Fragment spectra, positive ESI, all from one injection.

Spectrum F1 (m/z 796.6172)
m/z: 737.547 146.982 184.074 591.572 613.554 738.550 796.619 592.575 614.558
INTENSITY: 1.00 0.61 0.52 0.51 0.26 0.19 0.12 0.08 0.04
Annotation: Ion formula probably C44H88NNaO7P+. Class: Glycerophospholipids. Eluted at 3658 s.
Peak formulas, by exact mass: m/z 146.982 C2H5NaO4P+; m/z 737.547 C41H79NaO7P+ (loss of C3H9N); m/z 796.619 C44H88NNaO7P+ (precursor)

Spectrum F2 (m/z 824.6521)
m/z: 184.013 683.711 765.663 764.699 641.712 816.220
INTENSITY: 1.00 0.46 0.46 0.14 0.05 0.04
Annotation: Ion formula probably C48H91NO7P+. Eluted at 3660 s.

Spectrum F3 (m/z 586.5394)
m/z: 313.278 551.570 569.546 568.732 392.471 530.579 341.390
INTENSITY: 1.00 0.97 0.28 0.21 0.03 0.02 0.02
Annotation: Ion formula probably C35H72NO5+. A better scan would help confirm this. Much of the strong signal is not assigned to this ion. Eluted at 3664 s.

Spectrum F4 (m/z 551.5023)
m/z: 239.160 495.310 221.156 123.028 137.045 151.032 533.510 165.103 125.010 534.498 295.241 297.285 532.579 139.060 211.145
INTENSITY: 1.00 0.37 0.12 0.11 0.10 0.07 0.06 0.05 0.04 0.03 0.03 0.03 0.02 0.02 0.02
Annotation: Ion formula probably C35H67O4+. A better scan would help confirm this. Eluted at 3665 s.

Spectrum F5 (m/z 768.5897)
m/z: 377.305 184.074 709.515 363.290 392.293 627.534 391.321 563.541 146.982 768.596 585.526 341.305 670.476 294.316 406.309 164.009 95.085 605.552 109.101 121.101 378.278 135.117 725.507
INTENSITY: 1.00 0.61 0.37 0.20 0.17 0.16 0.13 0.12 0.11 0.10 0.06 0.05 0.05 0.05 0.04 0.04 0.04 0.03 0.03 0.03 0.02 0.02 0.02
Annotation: Ion formula probably C44H83NO7P+. A better scan would help confirm this. Eluted at 3666 s.
Peak formulas, by exact mass: m/z 184.074 C5H15NO4P+; m/z 294.316 C20H40N+; m/z 341.305 C21H41O3+; m/z 363.290 C23H39O3+; m/z 377.305 C24H41O3+; m/z 391.321 C25H43O3+; m/z 392.293 C20H43NO4P+; m/z 563.541 C37H71O3+; m/z 585.526 C39H69O3+ (loss of C5H14NO4P); m/z 627.534 C41H71O4+ (loss of C3H12NO3P); m/z 709.515 C41H74O7P+ (loss of C3H9N); m/z 768.596 C44H83NO7P+ (precursor)

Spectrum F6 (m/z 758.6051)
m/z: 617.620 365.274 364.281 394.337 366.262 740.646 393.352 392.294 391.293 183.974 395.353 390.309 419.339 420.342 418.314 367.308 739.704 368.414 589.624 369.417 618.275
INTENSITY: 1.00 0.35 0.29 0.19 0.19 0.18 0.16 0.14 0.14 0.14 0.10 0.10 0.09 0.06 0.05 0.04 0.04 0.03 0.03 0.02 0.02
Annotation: Ion formula probably C43H85NO7P+. A better scan would help confirm this. Eluted at 3669 s.

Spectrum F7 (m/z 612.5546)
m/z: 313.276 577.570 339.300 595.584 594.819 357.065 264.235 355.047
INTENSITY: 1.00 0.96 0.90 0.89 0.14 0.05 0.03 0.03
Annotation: C37H74NO5+; most likely C37H70O5 as [M+NH4]+. No structure assigned. Much of the strong signal is not assigned to this ion. Eluted at 3678 s.

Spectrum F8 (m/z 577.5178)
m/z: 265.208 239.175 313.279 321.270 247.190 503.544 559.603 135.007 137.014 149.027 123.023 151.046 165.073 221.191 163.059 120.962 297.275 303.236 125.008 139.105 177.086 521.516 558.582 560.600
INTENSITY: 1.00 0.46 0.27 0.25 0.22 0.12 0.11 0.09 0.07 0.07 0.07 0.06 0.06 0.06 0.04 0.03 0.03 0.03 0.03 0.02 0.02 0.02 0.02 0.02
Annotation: Ion formula probably C37H69O4+. A better scan would help confirm this. Eluted at 3679 s.

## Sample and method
Species: Homo sapiens
Acquired on: LTQ Orbitrap Velos
Study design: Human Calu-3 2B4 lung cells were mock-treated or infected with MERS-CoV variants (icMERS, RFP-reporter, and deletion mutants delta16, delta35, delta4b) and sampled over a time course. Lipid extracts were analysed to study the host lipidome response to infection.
This injection: treatment: MERS-CoV delta16 mutant infection; time: 7 hours; method: lipidomics, positive mode; material: Calu-3 2B4 cells
Project: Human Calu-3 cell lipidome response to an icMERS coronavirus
